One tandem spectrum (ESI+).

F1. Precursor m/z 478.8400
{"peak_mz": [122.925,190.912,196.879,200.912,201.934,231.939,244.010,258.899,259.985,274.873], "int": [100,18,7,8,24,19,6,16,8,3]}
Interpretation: Likely inorganic or metal-containing ion. Confidence 0.65. tR 14 s.

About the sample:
Organism or sample type: Mus musculus
Instrument: Q Exactive
Preparation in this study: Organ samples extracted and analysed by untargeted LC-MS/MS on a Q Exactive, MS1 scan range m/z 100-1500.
Sex: female
Material: brain
Title: ABX 3D Mouse Plates 22-28
Accession: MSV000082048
